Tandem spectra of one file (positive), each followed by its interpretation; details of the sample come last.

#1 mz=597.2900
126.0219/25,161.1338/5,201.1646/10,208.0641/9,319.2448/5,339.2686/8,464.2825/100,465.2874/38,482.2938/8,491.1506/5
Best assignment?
Tentatively Taurochenodeoxycholic acid 3-sulfate, CC(CCC(=O)NCCS(=O)(=O)O)C1CCC2C3C(O)CC4CC(OS(=O)(=O)O)CCC4(C)C3CCC12C (C26H45NO9S2, [M+NH4]+). RT = 7.8 min.
Annotated peaks: 126.0219: C2H8NO3S+; 201.1646: C15H21+; 208.0641: C7H14NO4S+; 319.2448: C21H35S+; 339.2686: C24H35O+; 482.2938: C23H48NO5S2+
Chance of each structure for C26H45NO9S2 [M+NH4]+: Taurochenodeoxycholic acid 3-sulfate, CC(CCC(=O)NCCS(=O)(=O)O)C1CCC2C3C(O)CC4CC(OS(=O)(=O)O)CCC4(C)C3CCC12C, p=61%; taurodeoxycholic acid 3-sulfate, CC(CCC(=O)NCCS(=O)(=O)O)C1CCC2C3CCC4CC(OS(=O)(=O)O)CCC4(C)C3CC(O)C12C, p=5%; Taurochenodeoxycholic acid 7-sulfate, CC(CCC(=O)NCCS(=O)(=O)O)C1CCC2C3C(OS(=O)(=O)O)CC4CC(O)CCC4(C)C3CCC12C, p=3%; none of these, p=31%

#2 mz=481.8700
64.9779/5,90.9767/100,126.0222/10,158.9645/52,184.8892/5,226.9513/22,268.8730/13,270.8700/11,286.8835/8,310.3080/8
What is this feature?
Likely inorganic or metal-containing ion. RT = 7.7 min

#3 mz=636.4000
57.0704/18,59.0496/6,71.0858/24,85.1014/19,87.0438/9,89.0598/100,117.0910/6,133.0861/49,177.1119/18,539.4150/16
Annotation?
C28H62NO12S+; most likely C28H58O12S as [M+NH4]+. No structure assigned. Class: Organic sulfuric acids and derivatives. RT = 6.0 min.
Annotated peaks: 57.0704: C4H9+; 59.0496: C3H7O+; 71.0858: C5H11+; 85.1014: C6H13+; 87.0438: C4H7O2+; 89.0598: C4H9O2+; 117.0910: C6H13O2+; 133.0861: C6H13O3+; 177.1119: C8H17O4+; 539.4150: C28H59O9+ (loss of H3NO3S)
Chance of each structure for C28H58O12S [M+NH4]+: CCCCCCCCCCCCOCCOCCOCCOCCOCCOCCOCCOCCOS(=O)(=O)O, p=50%; none of these, p=50%

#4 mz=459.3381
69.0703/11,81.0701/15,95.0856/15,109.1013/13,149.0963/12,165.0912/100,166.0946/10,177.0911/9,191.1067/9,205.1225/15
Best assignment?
Small ions: 109.1013 C8H13+, 95.0856 C7H11+, 81.0701 C6H9+, 69.0703 C5H9+. RT = 5.6 min

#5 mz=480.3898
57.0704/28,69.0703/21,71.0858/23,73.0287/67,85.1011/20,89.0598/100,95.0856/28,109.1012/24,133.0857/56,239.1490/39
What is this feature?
C25H54NO7+; most likely C25H50O7 as [M+NH4]+. No structure assigned. Class: Carboxylic acids and derivatives. This scan alone may not settle the call. RT = 5.8 min.
Annotated peaks: 57.0704: C4H9+; 69.0703: C5H9+; 71.0858: C5H11+; 73.0287: C3H5O2+; 85.1011: C6H13+; 95.0856: C7H11+; 109.1012: C8H13+; 239.1490: C10H23O6+
Chance of each structure for C25H50O7 [M+NH4]+: CCCCCCCCCCCCCCOCCOCCOCCOCCOCCOC=O (in silico), p=9%; CCCCCCCCCCCCCOCCOCCOCCOCCOCCOC(C)=O, p=4%; none of these, p=87%

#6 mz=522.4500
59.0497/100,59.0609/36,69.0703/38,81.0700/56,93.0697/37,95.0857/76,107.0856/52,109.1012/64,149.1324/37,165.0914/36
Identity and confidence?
Ranked ion formulas (unconfirmed): C32H60NO4+, score 0.70. Assuming C32H60NO4+: fragments: 165.0914 C10H13O2+, 149.1324 C11H17+, 109.1012 C8H13+, 107.0856 C8H11+, 95.0857 C7H11+, 93.0697 C7H9+, 81.0700 C6H9+, 69.0703 C5H9+, 59.0497 C3H7O+. RT = 5.5 min

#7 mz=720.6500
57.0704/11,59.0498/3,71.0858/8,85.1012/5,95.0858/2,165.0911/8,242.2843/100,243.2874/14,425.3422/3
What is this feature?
Ranked ion formulas (unconfirmed): C45H86NO5+, score 0.70. Top candidate: [M+NH4]+ of C45H82O5. Assuming C45H86NO5+: peaks explained: 242.2843 C16H36N+, 165.0911 C10H13O2+, 85.1012 C6H13+, 71.0858 C5H11+, 57.0704 C4H9+. RT = 5.3 min

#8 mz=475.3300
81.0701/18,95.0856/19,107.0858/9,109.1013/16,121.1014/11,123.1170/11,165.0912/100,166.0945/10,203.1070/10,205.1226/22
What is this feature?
Small ions: 123.1170 C9H15+, 121.1014 C9H13+, 109.1013 C8H13+, 107.0858 C8H11+, 95.0856 C7H11+, 81.0701 C6H9+. RT = 5.2 min

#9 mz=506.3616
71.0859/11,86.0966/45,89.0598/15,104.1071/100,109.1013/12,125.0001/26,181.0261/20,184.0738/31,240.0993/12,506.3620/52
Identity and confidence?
C26H53NO6P+; most likely C26H52NO6P as [M+H]+. No structure assigned. Class: Glycerophospholipids. RT = 5.3 min.
Annotated peaks: 71.0859: C5H11+; 86.0966: C5H12N+; 104.1071: C5H14NO+; 109.1013: C8H13+; 125.0001: C2H6O4P+; 181.0261: C5H10O5P+; 184.0738: C5H15NO4P+; 240.0993: C8H19NO5P+; 506.3620: precursor

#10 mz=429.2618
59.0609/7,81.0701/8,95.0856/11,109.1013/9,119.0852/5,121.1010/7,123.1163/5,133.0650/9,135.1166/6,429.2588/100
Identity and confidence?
Ranked ion formulas (unconfirmed): C26H37O5+, score 0.86; C21H37N2O7+, score 0.10. Assuming C26H37O5+: peaks explained: 135.1166 C10H15+, 133.0650 C9H9O+, 123.1163 C9H15+, 121.1010 C9H13+, 119.0852 C9H11+, 109.1013 C8H13+, 95.0856 C7H11+, 81.0701 C6H9+. RT = 5.2 min

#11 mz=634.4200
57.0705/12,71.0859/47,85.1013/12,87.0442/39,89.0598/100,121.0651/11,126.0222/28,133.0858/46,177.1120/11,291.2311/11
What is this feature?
Small ions: 89.0598 C4H9O2+, 87.0442 C4H7O2+, 85.1013 C6H13+, 71.0859 C5H11+, 57.0705 C4H9+. Possible markers: 89.0598 (polyethylene glycol unit). RT = 5.3 min

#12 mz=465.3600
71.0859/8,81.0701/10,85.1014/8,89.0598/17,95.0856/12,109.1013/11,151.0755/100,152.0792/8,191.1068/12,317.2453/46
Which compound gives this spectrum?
C28H49O5+; most likely C28H48O5 as [M+H]+. No structure assigned. RT = 5.4 min.
Annotated peaks: 71.0859: C5H11+; 81.0701: C6H9+; 85.1014: C6H13+; 95.0856: C7H11+; 109.1013: C8H13+; 151.0755: C9H11O2+; 191.1068: C12H15O2+
Chance of each structure for C28H48O5 [M+H]+: Cc1c(O)cc2c(c1C)OC(C)(CCCC(C)CCCC(C)(O)CCC(O)C(C)(C)O)CC2 (in silico), p=13%; Cc1cc(O)c(C)c(CCC(C)(O)CCCC(C)CCCC(C)CCCC(C)C(=O)O)c1O (in silico), p=4%; none of these, p=83%

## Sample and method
Species: Mus musculus
Acquired on: Q Exactive
Preparation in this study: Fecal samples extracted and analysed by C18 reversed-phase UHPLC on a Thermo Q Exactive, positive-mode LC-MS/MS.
Strain: C57BL/6N
Medium: high-fat diet
Time: day 4 of sleep disruption
Material: feces
Latitude and longitude as deposited: 42.06 N, 87.67 W
Method: C18 RP UHPLC, Q Exactive, positive mode
Treatment: control (no sleep disruption)
Study: ONR MouseStudy
Tags: Sleep Disruption
